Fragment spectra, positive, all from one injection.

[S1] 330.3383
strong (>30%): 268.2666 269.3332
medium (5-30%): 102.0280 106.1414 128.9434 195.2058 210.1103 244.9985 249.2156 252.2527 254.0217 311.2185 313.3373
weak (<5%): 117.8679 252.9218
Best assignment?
Tentative composition C20H44NO2+. Much of the strong signal is not assigned to this ion. Elutes at 13.5 min.

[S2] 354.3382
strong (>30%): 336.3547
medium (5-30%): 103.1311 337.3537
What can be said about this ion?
Tentative composition C22H44NO2+. Much of the strong signal is not assigned to this ion. Elutes at 13.6 min.

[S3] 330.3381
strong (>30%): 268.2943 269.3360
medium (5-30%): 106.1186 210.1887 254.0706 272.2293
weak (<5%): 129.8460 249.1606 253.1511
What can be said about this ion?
Tentative composition C20H44NO2+. Much of the strong signal is not assigned to this ion. Elutes at 13.7 min.

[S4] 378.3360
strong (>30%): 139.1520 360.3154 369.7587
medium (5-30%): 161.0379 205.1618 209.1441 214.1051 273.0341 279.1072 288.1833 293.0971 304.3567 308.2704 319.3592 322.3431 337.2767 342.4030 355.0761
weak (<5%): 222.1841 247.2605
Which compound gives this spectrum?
Ion formula C22H45NNaO2+; adduct and structure open. Another ion of the same compound would help confirm this. Much of the strong signal is not assigned to this ion. Elutes at 13.7 min.

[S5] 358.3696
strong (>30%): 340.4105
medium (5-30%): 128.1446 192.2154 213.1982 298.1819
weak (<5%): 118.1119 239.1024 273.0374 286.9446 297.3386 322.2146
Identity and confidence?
Tentative composition C22H48NO2+. Much of the strong signal is not assigned to this ion. Elutes at 13.5 min.

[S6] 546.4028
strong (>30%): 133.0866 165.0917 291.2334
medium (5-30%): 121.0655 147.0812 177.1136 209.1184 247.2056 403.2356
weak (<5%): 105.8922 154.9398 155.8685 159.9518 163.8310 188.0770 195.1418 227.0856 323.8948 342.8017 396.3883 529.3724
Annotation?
[M+NH4]+ of C29H52O8; a weak lead is CCCCCCCCCc1ccc(OCCOCCOCCOCCOCCOCCOCCO)cc1 or something close to it. Estimated probability 0.51. Elutes at 13.7 min.
Annotated peaks: 121.0655 C8H9O+; 147.0812 C10H11O+; 165.0917 C10H13O2+; 209.1184 C12H17O3+; 291.2334 C19H31O2+; 403.2356 C20H35O8+
Chance of each structure for C29H52O8 [M+NH4]+: CCCCCCCCCc1ccc(OCCOCCOCCOCCOCCOCCOCCO)cc1 0.21; CCCCCCC(C)(C)c1ccc(OCCOCCOCCOCCOCCOCCOCCO)cc1 0.17; something else 0.62

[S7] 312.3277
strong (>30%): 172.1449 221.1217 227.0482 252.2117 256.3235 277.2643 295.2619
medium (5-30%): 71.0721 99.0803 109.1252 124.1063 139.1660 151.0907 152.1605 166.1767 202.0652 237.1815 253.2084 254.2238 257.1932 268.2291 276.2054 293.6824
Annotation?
Tentative composition C20H42NO+. A better scan would help confirm this. Much of the strong signal is not assigned to this ion. Elutes at 13.5 min.

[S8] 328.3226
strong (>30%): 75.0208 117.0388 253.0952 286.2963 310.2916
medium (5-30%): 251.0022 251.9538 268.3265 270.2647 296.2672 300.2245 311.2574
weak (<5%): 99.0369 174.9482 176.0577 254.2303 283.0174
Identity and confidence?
Tentative composition C20H42NO2+. Much of the strong signal is not assigned to this ion. Elutes at 13.4 min.

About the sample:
Source: Homo sapiens
MS platform: LTQ Orbitrap Velos
Preparation in this study: Bligh-Dyer chloroform/methanol/water extraction with internal standards; reverse-phase CSH C18 LC-MS/MS on Velos Orbitrap, positive mode, 34 min gradient.
Study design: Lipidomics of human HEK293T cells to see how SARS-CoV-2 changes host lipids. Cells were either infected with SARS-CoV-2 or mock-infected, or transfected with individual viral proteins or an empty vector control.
Sample metadata: time: 48 h; strain: HEK293T; material: cells
Data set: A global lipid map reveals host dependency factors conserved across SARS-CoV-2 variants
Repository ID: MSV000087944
